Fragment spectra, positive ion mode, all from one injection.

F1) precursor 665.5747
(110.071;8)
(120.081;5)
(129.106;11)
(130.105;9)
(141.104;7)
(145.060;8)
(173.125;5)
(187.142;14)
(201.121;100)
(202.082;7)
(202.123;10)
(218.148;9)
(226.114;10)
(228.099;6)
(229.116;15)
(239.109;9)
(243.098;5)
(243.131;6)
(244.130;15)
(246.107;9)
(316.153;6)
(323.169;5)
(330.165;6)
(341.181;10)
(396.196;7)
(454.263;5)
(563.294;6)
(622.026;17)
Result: Small ions: 141.104 C7H13N2O+, 120.081 C8H10N+. Elutes at 255 s.

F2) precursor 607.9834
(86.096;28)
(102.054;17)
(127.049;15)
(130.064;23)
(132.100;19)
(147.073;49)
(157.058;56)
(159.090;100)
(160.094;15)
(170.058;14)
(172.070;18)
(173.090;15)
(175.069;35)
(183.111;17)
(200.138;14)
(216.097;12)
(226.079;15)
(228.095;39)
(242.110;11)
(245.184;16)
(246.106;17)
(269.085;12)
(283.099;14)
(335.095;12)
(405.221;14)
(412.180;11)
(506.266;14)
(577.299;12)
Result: Small ions: 172.070 C6H10N3O3+, 102.054 C4H8NO2+, 86.096 C5H12N+. Elutes at 256 s.

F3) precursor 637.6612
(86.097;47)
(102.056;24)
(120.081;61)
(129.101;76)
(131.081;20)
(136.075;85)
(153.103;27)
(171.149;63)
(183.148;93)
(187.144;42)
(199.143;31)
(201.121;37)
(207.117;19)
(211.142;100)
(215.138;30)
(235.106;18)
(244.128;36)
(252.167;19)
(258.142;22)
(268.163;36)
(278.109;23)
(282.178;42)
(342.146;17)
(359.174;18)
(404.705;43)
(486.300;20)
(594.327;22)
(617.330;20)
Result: Ranked ion formulas (unconfirmed): C41H85N2O2+, score 0.18. Small ions: 102.056 C4H8NO2+, 86.097 C5H12N+. Elutes at 268 s.

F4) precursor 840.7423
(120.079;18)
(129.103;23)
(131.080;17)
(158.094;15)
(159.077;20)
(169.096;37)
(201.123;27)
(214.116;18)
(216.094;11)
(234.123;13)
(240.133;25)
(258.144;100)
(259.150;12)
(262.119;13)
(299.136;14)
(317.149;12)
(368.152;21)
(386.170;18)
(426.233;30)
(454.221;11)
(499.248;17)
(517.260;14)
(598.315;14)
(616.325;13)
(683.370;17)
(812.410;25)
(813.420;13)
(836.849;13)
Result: Small ions: 131.080 C5H11N2O2+. Elutes at 270 s.

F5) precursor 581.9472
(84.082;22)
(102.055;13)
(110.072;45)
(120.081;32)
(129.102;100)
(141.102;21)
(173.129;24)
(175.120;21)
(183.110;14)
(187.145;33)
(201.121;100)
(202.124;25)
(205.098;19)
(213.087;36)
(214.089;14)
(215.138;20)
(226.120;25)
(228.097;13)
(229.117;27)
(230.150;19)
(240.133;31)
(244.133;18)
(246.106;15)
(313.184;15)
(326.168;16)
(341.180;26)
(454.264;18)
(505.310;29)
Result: Small ions: 102.055 C4H8NO2+, 84.082 C5H10N+. Elutes at 304 s.

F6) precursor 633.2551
(187.085;3)
(190.085;5) C11H12NO2+
(205.097;7) C11H13N2O2+
(229.100;3)
(255.112;10) C15H15N2O2+
(257.126;3)
(271.105;4)
(271.146;3)
(273.121;3)
(285.122;3)
(286.129;6) C13H20NO6+
(287.135;4)
(299.137;100)
(300.139;21)
(301.117;8)
(315.132;4)
(317.112;6)
(326.121;4)
(327.133;14)
(399.152;5)
(409.159;6)
(411.153;5)
(427.149;17)
(429.164;13)
(430.165;5)
(455.203;3)
(633.255;50) C33H37N4O9+ precursor
Result: Tentative composition C33H37N4O9+. Elutes at 314 s.

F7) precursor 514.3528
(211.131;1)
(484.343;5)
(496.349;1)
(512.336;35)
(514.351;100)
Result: Tentative composition C31H48NO5+. Another ion of the same compound would help confirm this. Elutes at 332 s.

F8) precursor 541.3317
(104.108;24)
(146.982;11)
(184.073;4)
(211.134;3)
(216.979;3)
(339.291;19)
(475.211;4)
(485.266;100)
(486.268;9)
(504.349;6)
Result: Neutral losses: C4H8 to 485.266. Small ions: 104.108 C5H14NO+. Elutes at 402 s.

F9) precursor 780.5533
(86.097;4) C5H12N+
(146.981;64) C2H5NaO4P+
(164.993;6) C2H7NaO5P+
(184.073;100)
(185.075;4)
(239.237;5) C16H31O+
(575.504;24)
(576.514;7)
(577.513;8)
(597.487;42)
(598.489;16)
(599.501;9)
(721.481;30) C39H71NaO8P+ (C3H9N lost)
(722.486;11)
(723.490;9) C39H73NaO8P+ (C3H7N lost)
(780.553;29) C42H80NNaO8P+ precursor
Result: Tentative composition C42H80NNaO8P+. Elutes at 620 s.

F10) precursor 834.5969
(105.072;4)
(146.982;12)
(164.992;4)
(184.074;100)
(184.110;4)
(185.077;6)
(444.003;3)
(575.501;3)
(627.546;4)
(647.506;6) C36H72O7P+ (C12H13NO lost)
(648.451;3)
(648.500;7) C35H71NO7P+ (C13H14O lost)
(649.511;11)
(650.527;4)
(651.551;4)
(721.481;7) C41H70O8P+ (C7H15N lost)
(771.479;5)
(772.497;13)
(773.509;11)
(774.519;6)
(780.554;12) C44H79NO8P+ (C4H6 lost)
(831.598;3)
(832.590;6)
(834.595;5)
Result: Ion C48H85NO8P+, likely [M+H]+ of C48H84NO8P; structure open. Class: Glycerophospholipids. Elutes at 633 s.

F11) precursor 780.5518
(123.118;4) C9H15+
(146.981;100) C2H5NaO4P+
(164.993;10)
(184.074;37)
(239.232;5)
(441.237;5)
(465.233;7)
(575.505;36)
(576.509;16)
(577.513;7)
(597.485;88)
(598.490;43)
(599.500;13)
(600.502;3)
(721.478;61) C39H71NaO8P+ (C3H9N lost)
(722.482;34)
(723.487;10)
(780.553;79) C42H80NNaO8P+ precursor
Result: Ion C42H80NNaO8P+, likely [M+Na]+ of C42H80NO8P; structure open. Elutes at 650 s.

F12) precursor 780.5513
(109.102;4) C8H13+
(146.981;100) C2H5NaO4P+
(164.991;11)
(184.073;23)
(263.234;5)
(265.251;3)
(465.236;8) C23H39NaO6P+
(575.503;46)
(576.506;18)
(577.508;8)
(597.484;76)
(598.490;36)
(599.495;10)
(721.479;58) C39H71NaO8P+ (C3H9N lost)
(722.486;20)
(723.489;6)
(780.553;67) C42H80NNaO8P+ precursor
Result: Ion C42H80NNaO8P+, likely [M+Na]+ of C42H80NO8P; structure open. Elutes at 681 s.

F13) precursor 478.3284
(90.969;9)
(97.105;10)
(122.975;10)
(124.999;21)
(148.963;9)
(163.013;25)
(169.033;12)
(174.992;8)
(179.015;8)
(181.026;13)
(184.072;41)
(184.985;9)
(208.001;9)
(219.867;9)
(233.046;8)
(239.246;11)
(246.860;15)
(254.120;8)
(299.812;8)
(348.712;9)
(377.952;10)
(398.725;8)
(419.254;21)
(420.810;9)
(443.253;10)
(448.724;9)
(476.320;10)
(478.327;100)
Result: Tentative composition C24H49NO6P+. Elutes at 732 s.

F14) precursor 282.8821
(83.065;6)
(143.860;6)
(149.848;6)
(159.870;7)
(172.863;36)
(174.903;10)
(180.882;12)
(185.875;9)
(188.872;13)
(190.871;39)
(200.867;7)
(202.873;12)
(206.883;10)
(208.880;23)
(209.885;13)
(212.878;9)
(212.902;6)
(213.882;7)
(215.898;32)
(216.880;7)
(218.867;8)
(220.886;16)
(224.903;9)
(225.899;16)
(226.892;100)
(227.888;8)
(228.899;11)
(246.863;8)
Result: Reads as inorganic or metal-containing ion. Elutes at 747 s.

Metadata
Sample origin: Mus musculus
Acquired on: impact
Study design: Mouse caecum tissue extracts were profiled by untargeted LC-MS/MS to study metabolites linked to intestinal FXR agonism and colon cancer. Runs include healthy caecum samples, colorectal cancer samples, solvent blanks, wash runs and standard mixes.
Material: caecum tissue
Extract: methanol-water (1:1)
Method: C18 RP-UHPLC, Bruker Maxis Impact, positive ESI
Health: colorectal cancer
Dataset: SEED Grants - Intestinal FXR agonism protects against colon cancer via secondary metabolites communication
Keywords: SEED Grants, Mouse, GNPS, Metabolomics
